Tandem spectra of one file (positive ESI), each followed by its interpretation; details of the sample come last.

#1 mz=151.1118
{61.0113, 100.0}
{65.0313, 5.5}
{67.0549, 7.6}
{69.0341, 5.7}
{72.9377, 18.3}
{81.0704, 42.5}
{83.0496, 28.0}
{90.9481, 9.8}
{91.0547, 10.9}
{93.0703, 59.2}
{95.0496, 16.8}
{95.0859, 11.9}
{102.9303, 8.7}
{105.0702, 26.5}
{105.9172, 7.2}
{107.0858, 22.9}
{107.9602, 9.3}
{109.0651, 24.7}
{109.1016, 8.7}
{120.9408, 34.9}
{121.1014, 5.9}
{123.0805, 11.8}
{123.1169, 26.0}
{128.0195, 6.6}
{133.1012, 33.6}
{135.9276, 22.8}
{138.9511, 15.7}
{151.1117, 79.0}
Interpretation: Low-mass fragments fit 133.1012 C10H13+, 123.1169 C9H15+, 123.0805 C8H11O+, 109.1016 C8H13+, 109.0651 C7H9O+, 107.0858 C8H11+, 105.0702 C8H9+, 95.0859 C7H11+, 95.0496 C6H7O+, 93.0703 C7H9+, 91.0547 C7H7+, 83.0496 C5H7O+, 81.0704 C6H9+, 69.0341 C4H5O+. It comes off at 93 s.

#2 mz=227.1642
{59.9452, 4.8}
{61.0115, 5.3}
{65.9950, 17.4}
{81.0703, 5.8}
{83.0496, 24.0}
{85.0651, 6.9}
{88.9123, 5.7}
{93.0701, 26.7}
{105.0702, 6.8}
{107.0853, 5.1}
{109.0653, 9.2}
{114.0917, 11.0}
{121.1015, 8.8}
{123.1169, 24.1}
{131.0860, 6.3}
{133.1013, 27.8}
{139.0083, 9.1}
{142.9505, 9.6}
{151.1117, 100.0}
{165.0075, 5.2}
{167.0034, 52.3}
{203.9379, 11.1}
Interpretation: Low-mass fragments fit 151.1117 C10H15O+, 123.1169 C9H15+, 109.0653 C7H9O+, 107.0853 C8H11+, 93.0701 C7H9+, 85.0651 C5H9O+, 83.0496 C5H7O+, 81.0703 C6H9+. It comes off at 93 s.

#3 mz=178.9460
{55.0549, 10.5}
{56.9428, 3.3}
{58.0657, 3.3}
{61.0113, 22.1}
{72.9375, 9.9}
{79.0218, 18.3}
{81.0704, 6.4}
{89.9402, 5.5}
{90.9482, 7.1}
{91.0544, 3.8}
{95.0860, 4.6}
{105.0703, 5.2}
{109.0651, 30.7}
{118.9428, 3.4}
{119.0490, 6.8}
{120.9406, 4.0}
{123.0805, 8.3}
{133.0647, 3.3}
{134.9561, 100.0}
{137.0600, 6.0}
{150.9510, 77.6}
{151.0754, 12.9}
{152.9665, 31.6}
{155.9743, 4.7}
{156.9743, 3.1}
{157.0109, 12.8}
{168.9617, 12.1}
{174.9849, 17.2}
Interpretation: Reads as inorganic or metal-containing ion. Estimated probability 0.80. It comes off at 94 s.

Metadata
Organism or sample type: Euphorbiaceae
MS platform: Q-Exactive Plus
Preparation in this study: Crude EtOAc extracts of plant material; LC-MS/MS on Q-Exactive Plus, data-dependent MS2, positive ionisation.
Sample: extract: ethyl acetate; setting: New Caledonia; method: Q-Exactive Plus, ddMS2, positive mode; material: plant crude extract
Title: New Caledonian Euphorbiaceae part2
